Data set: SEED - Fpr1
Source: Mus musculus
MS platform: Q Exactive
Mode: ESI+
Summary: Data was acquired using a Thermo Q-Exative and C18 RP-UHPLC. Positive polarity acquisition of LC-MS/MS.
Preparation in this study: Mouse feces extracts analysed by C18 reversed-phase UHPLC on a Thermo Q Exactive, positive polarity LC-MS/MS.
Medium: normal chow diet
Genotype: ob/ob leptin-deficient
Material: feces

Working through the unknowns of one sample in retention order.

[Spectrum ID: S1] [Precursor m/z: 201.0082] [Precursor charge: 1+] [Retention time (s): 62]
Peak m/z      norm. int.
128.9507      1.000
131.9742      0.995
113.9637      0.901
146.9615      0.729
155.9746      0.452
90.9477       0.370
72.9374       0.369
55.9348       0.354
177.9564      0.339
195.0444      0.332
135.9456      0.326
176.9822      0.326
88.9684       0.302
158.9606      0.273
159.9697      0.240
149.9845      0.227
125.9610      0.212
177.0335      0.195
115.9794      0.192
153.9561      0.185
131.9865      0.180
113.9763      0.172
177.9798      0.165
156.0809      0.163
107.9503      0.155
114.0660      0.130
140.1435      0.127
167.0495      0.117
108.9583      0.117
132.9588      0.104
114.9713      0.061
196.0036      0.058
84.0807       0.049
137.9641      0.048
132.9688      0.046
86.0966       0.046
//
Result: Reads as inorganic or metal-containing ion.

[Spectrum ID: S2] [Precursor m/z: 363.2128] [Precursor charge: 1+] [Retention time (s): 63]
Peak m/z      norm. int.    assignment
309.1803      1.000         C16H25N2O4+ (loss of 3 H2O)
86.0964       0.353         C5H12N+
164.1072      0.244         C10H14NO+
200.1278      0.189         C10H18NO3+
150.0913      0.167         C9H12NO+
166.1226      0.140         C10H16NO+
72.0810       0.131         C4H10N+
263.1769      0.104
186.1129      0.102         C9H16NO3+
327.1918      0.098         C16H27N2O5+ (loss of 2 H2O)
310.1827      0.098
84.0811       0.081         C5H10N+
57.0706       0.078         C4H9+
203.1030      0.077         C8H15N2O4+
345.2024      0.076         C16H29N2O6+ (loss of H2O)
149.0236      0.073         C8H5O3+
241.1548      0.070         C12H21N2O3+
281.1859      0.068         C15H25N2O3+ (loss of CH6O4)
231.1702      0.066         C11H23N2O3+
70.0657       0.066         C4H8N+
81.0337       0.057         C5H5O+
182.1176      0.036
132.1025      0.034
//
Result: C16H31N2O7+; most likely C16H30N2O7 as [M+H]+. No structure assigned.

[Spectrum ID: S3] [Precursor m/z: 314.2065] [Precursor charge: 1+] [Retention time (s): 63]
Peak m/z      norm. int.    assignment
314.2065      1.000         C15H28N3O4+ (precursor)
269.1853      0.280         C14H25N2O3+ (loss of CH3NO)
84.0808       0.136         C5H10N+
110.0712      0.101         C5H8N3+
70.0654       0.100         C4H8N+
116.0706      0.097         C5H10NO2+
72.0811       0.094         C4H10N+
149.0596      0.094         C9H9O2+
114.0662      0.094         C4H8N3O+
215.1390      0.083         C10H19N2O3+ (loss of C5H9NO)
86.0965       0.074         C5H12N+
251.1757      0.073         C14H23N2O2+ (loss of CH5NO2)
268.2013      0.059         C14H26N3O2+ (loss of CH2O2)
130.0863      0.050         C6H12NO2+
173.1283      0.050         C8H17N2O2+
171.1488      0.042         C9H19N2O+
201.1232      0.038         C9H17N2O3+
185.1283      0.037         C9H17N2O2+
112.1118      0.035         C7H14N+
156.0771      0.034         C6H10N3O2+
157.0969      0.025         C7H13N2O2+
183.1134      0.023         C9H15N2O2+
128.0710      0.016         C6H10NO2+
270.1885      0.015
114.0913      0.014         C6H12NO+
156.1022      0.014         C8H14NO2+
95.0606       0.012         C5H7N2+
209.0263      0.010
112.0865      0.010
69.0700       0.010
122.0963      0.010
270.2160      0.009
138.0913      0.009
169.1333      0.009
//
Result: Best ion formula, uncertain: C15H28N3O4+.

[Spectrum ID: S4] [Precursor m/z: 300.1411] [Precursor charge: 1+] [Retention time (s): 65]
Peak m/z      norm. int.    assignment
70.0654       1.000         C4H8N+
300.1407      0.986         C12H23NNaO6+ (precursor)
130.0860      0.894         C6H12NO2+
210.1094      0.584         C9H17NNaO3+ (loss of C3H6O3)
84.0807       0.512         C5H10N+
86.0964       0.511         C5H12N+
114.0663      0.444
229.1543      0.358
72.0811       0.303         C4H10N+
141.1021      0.145
168.0996      0.121         C7H15NNaO2+
142.0864      0.113         C7H12NO2+
169.0976      0.113
113.0205      0.102         C3H6NaO3+
84.0446       0.079         C4H6NO+
89.0601       0.075         C4H9O2+
226.1184      0.063
183.0197      0.061
143.1180      0.061
107.9661      0.059
69.0704       0.054         C5H9+
68.0580       0.052
//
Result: C12H23NNaO6+; most likely C12H23NO6 as [M+Na]+. No structure assigned. Another ion of the same compound would help confirm this.

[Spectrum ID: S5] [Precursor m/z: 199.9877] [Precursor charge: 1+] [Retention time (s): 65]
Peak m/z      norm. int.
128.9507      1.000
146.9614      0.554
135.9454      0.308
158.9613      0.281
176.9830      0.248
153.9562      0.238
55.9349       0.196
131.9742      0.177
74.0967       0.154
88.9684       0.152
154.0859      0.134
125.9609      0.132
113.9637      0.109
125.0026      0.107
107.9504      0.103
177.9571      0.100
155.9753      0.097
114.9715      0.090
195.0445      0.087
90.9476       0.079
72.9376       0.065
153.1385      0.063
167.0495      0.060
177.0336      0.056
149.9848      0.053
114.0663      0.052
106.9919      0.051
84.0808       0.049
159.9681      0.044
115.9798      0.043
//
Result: Reads as inorganic or metal-containing ion.

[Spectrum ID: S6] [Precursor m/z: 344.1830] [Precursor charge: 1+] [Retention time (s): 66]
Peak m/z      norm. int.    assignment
70.0654       1.000         C4H8N+
86.0965       0.707         C5H12N+
72.0811       0.579         C4H10N+
185.0917      0.456         C8H13N2O3+
84.0810       0.418         C5H10N+
229.1541      0.263         C11H21N2O3+
213.0874      0.248         C9H13N2O4+
228.1340      0.216         C10H18N3O3+
130.0862      0.199         C6H12NO2+
116.0707      0.129         C5H10NO2+
88.0391       0.107         C3H6NO2+
89.0597       0.072         C4H9O2+
84.0444       0.071         C4H6NO+
129.1027      0.064         C6H13N2O+
126.1339      0.058
161.0926      0.053         C6H13N2O3+
110.0719      0.053         C5H8N3+
79.0171       0.049         C5H3O+
64.9317       0.047
//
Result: [M+H]+ of C15H25N3O6; a weak lead is Asp-Pro-Ile, CCC(C)C(NC(=O)C1CCCN1C(=O)C(N)CC(=O)O)C(=O)O or something close to it.
Candidates for C15H25N3O6 [M+H]+, with the chance of each: Asp-Pro-Ile, CCC(C)C(NC(=O)C1CCCN1C(=O)C(N)CC(=O)O)C(=O)O 0.23 | Asp-Pro-Leu, CC(C)CC(NC(=O)C1CCCN1C(=O)C(N)CC(=O)O)C(=O)O 0.16 | none of these 0.61

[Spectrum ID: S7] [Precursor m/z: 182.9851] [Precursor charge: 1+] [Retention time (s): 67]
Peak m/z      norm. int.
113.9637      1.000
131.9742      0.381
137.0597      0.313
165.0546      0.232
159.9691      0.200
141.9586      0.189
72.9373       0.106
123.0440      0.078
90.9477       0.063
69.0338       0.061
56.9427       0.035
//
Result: Reads as inorganic or metal-containing ion.

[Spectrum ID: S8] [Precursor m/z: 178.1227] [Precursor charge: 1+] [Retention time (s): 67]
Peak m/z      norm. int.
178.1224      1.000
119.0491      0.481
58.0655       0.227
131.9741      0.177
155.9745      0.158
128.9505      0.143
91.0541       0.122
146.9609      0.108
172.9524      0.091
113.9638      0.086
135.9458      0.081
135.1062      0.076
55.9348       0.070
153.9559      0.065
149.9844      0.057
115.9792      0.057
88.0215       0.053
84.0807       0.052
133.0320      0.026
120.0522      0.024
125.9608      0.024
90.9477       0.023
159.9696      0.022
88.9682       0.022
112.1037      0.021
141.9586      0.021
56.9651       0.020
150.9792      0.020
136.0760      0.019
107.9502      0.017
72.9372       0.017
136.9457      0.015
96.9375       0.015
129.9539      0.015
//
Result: The ion is C11H16NO+.

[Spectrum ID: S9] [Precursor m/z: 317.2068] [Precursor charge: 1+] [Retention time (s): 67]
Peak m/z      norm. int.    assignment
84.0808       1.000         C5H10N+
128.0707      0.702         C6H10NO2+
130.0862      0.456         C6H12NO2+
70.0654       0.382         C4H8N+
86.0964       0.362         C5H12N+
203.1024      0.316         C8H15N2O4+
317.2086      0.309         C15H29N2O5+ (precursor)
142.0864      0.270         C7H12NO2+
116.0707      0.268         C5H10NO2+
100.0756      0.196         C5H10NO+
173.1285      0.188         C8H17N2O2+
98.0964       0.185         C6H12N+
272.1967      0.155
212.1756      0.126
72.0810       0.122         C4H10N+
147.1127      0.072         C6H15N2O2+
82.0652       0.068         C5H8N+
157.0971      0.063         C7H13N2O2+
171.1494      0.060         C9H19N2O+
186.0757      0.052         C8H12NO4+
201.1244      0.051         C9H17N2O3+
185.0926      0.049         C8H13N2O3+
114.0660      0.048
129.1023      0.047         C6H13N2O+
230.1858      0.046
157.1339      0.045         C8H17N2O+
299.1002      0.044
114.0916      0.043         C6H12NO+
229.1550      0.041         C11H21N2O3+ (loss of C4H8O2)
84.0446       0.038
271.1994      0.036
128.1071      0.035
227.1028      0.030
//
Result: C15H29N2O5+; most likely C15H28N2O5 as [M+H]+. No structure assigned.

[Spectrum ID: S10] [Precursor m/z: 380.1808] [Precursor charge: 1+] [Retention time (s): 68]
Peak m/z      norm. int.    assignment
120.0808      1.000         C8H10N+
72.0810       0.550         C4H10N+
219.1490      0.535         C13H19N2O+
247.1445      0.145         C14H19N2O2+
84.0808       0.108         C5H10N+
281.1127      0.079         C13H17N2O5+ (loss of C5H9NO)
74.0603       0.066         C3H8NO+
86.0965       0.065         C5H12N+
121.0843      0.039
70.0654       0.037
111.0438      0.031
//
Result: [M+H]+ of C18H25N3O6; a weak lead is Val-Phe-Asp, CC(C)C(N)C(=O)NC(Cc1ccccc1)C(=O)NC(CC(=O)O)C(=O)O or something close to it. Likely class: Polypeptides.
Candidates for C18H25N3O6 [M+H]+, with the chance of each: Val-Phe-Asp, CC(C)C(N)C(=O)NC(Cc1ccccc1)C(=O)NC(CC(=O)O)C(=O)O 0.63 | none of these 0.37

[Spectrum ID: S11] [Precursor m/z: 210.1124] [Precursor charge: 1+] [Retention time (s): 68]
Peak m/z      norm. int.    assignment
210.1122      1.000         C11H16NO3+ (precursor)
96.0444       0.832         C5H6NO+
186.9666      0.102
69.0701       0.080         C5H9+
144.9609      0.065
73.0651       0.056         C4H9O+
149.0594      0.048         C9H9O2+ (loss of C2H7NO)
140.0340      0.030
116.9664      0.026
84.9596       0.026
105.0333      0.025
//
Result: Best ion formula, uncertain: C11H16NO3+.

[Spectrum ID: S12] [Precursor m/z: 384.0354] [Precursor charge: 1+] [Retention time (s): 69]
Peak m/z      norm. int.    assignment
174.0218      1.000         C6H8NO3S+
237.9667      0.749         C6H8NO3S3+
254.9917      0.458         C6H11N2O3S3+
84.0447       0.373         C4H6NO+
105.9779      0.302
384.0358      0.292         C11H18N3O6S3+ (precursor)
70.0654       0.275         C4H8N+
130.0498      0.255         C5H8NO3+
231.0437      0.246         C8H11N2O4S+
84.0809       0.209         C5H10N+
86.0965       0.204         C5H12N+
110.0714      0.114         C5H8N3+
203.9778      0.096         C6H6NO3S2+
153.9995      0.088         C3H8NO2S2+
321.0035      0.079         C10H13N2O4S3+ (loss of CH5NO2)
226.9961      0.074
148.1116      0.070         C10H14N+
122.0271      0.065         C3H8NO2S+
306.0807      0.054
91.0435       0.053
120.0816      0.052         C8H10N+
213.9091      0.052
266.1470      0.051
78.9197       0.048
138.0543      0.048         C7H8NO2+
170.8957      0.047
104.0625      0.045
//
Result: Best ion formula, uncertain: C11H18N3O6S3+.
Candidates for C11H19N3O7S3 [M+H-H2O]+, with the chance of each: NC(CCC(=O)NC(CSSSCC(N)C(=O)O)C(=O)O)C(=O)O (in silico) 0.09 | NC(CSSSCC(N)C(=O)NC(CCC(=O)O)C(=O)O)C(=O)O (in silico) 0.08 | none of these 0.83

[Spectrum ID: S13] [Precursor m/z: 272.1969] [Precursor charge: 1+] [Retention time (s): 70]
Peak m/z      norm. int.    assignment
100.0757      1.000         C5H10NO+
212.1754      0.265         C11H22N3O+ (loss of C2H4O2)
192.9104      0.201
171.1492      0.173         C9H19N2O+
84.0809       0.157         C5H10N+
84.9599       0.144
72.0812       0.140         C4H10N+
272.1971      0.109         C13H26N3O3+ (precursor)
230.1868      0.104         C11H24N3O2+ (loss of C2H2O)
114.0915      0.101         C6H12NO+
70.0655       0.099         C4H8N+
220.9056      0.098
213.1599      0.096         C11H21N2O2+ (loss of C2H5NO)
210.9213      0.085
86.0965       0.082         C5H12N+
174.9001      0.079
266.9137      0.067
248.9003      0.047
255.2059      0.034
238.9164      0.032
//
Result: Tentatively N-[4-[3-acetamidopropyl(acetyl)amino]butyl]acetamide, CC(=O)NCCCCN(CCCNC(C)=O)C(C)=O (C13H25N3O3, [M+H]+). Likely class: Carboxylic acids and derivatives.
Candidates for C13H25N3O3 [M+H]+, with the chance of each: N-[4-[3-acetamidopropyl(acetyl)amino]butyl]acetamide, CC(=O)NCCCCN(CCCNC(C)=O)C(C)=O 0.55 | none of these 0.45

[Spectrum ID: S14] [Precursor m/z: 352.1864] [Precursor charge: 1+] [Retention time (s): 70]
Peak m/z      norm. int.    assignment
143.1180      1.000         C7H15N2O+
72.0810       0.678         C4H10N+
171.1127      0.341         C8H15N2O2+
182.0818      0.223         C9H12NO3+
120.0807      0.174         C8H10N+
136.0757      0.163         C8H10NO+
86.0964       0.153         C5H12N+
84.0807       0.129         C5H10N+
165.0546      0.103         C9H9O3+
166.0861      0.064         C9H12NO2+
83.0604       0.042         C4H7N2+
352.1833      0.039         C17H26N3O5+ (precursor)
70.0655       0.039
110.0710      0.037
127.0858      0.035
101.0708      0.031
166.0603      0.031
111.0434      0.030
//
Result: [M+H]+ of C17H25N3O5; a weak lead is Ala-Val-Tyr, CC(N)C(=O)NC(C(=O)NC(Cc1ccc(O)cc1)C(=O)O)C(C)C or something close to it.
Candidates for C17H25N3O5 [M+H]+, with the chance of each: Ala-Val-Tyr, CC(N)C(=O)NC(C(=O)NC(Cc1ccc(O)cc1)C(=O)O)C(C)C 0.50 | Val-Ala-Tyr, CC(NC(=O)C(N)C(C)C)C(=O)NC(Cc1ccc(O)cc1)C(=O)O 0.10 | Gly-Leu-Tyr, CC(C)CC(NC(=O)CN)C(=O)NC(Cc1ccc(O)cc1)C(=O)O 0.08 | none of these 0.32

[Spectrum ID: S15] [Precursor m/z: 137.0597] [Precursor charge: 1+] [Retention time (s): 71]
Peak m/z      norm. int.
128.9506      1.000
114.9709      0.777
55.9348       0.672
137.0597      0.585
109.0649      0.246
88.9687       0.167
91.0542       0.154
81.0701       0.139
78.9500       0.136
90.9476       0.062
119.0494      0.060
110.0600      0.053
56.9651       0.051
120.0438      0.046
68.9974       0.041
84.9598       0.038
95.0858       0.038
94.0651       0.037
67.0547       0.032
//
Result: The ion is C8H9O2+. Possibly formed in the source. Some main peaks are unassigned, so the spectrum may be mixed.
